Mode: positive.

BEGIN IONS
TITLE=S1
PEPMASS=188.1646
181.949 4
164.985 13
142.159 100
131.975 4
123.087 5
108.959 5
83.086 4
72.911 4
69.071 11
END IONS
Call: Tentatively 2-Aminodecanoic acid, CCCCCCCCC(N)C(=O)O (C10H21NO2, [M+H]+). Class: Carboxylic acids and derivatives. (p = 0.66). It comes off at 896 s.
Assigned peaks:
142.159: C9H20N+ loss of CH2O2
83.086: C6H11+
69.071: C5H9+
Structure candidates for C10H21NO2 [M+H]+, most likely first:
2-Aminodecanoic acid, CCCCCCCCC(N)C(=O)O (66%)
2-amino-8-methylnonanoic acid, CC(C)CCCCCC(N)C(=O)O (3%)
none of these (31%)

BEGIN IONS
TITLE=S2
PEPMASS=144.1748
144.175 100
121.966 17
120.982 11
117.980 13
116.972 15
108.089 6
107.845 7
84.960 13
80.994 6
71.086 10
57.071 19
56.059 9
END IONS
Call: The ion is C9H22N+. It comes off at 901 s.

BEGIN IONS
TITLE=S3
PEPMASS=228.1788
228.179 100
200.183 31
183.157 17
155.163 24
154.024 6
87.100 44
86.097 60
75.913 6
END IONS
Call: The ion is C12H23N2O2+. What was isolated is the M+1 isotope of that ion. It comes off at 909 s.

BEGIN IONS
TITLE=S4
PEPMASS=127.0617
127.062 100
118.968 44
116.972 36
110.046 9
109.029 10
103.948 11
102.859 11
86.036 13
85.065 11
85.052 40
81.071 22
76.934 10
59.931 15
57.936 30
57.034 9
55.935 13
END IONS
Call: Ion formula probably C4H7N4O+. It comes off at 925 s.

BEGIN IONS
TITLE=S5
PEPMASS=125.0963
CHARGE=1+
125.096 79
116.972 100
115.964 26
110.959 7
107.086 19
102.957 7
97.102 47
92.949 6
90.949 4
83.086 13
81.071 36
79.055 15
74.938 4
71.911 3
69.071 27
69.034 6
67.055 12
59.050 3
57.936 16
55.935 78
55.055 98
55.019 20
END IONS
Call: The ion is C8H13O+. (p = 0.95). It comes off at 947 s.
Assigned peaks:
125.096: precursor
107.086: C8H11+ loss of H2O
97.102: C7H13+ loss of CO
83.086: C6H11+ loss of C2H2O
81.071: C6H9+ loss of C2H4O
79.055: C6H7+ loss of C2H6O
69.071: C5H9+ loss of C3H4O
69.034: C4H5O+ loss of C4H8
67.055: C5H7+ loss of C3H6O
55.055: C4H7+ loss of C4H6O
55.019: C3H3O+ loss of C5H10

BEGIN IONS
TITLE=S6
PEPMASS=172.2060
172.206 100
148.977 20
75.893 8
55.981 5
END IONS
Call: The ion is C11H26N+. It comes off at 951 s.

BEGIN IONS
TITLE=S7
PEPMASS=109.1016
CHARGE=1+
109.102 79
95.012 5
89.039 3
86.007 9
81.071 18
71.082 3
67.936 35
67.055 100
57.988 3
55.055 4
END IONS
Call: Mass differences fit C2H4 to 81.071, C3H6 to 67.055. Low-mass fragments fit 81.071 C6H9+. No formula scored well. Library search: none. It comes off at 951 s.

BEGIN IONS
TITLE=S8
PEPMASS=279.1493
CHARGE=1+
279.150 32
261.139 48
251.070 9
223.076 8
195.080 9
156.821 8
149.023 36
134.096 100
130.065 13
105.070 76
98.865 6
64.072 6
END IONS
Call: [M+H]+ of C18H18N2O; a weak lead is 1-(1H-indol-3-yl)-2-(2-phenylethylamino)ethanone, O=C(CNCCc1ccccc1)c1c[nH]c2ccccc12 or something close to it. Class: Indoles and derivatives. (p = 0.52). It comes off at 952 s.
Assigned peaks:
279.150: precursor
261.139: C18H17N2+ loss of H2O
195.080: C14H11O+ loss of C4H8N2
134.096: C9H12N+
130.065: C9H8N+
105.070: C8H9+
Structure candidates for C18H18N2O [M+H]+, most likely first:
1-(1H-indol-3-yl)-2-(2-phenylethylamino)ethanone, O=C(CNCCc1ccccc1)c1c[nH]c2ccccc12 (42%)
none of these (58%)

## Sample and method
Mass spectrometer: Q Exactive
Sample metadata: method: iterative inclusion list acquisition; material: sewage sludge
Title: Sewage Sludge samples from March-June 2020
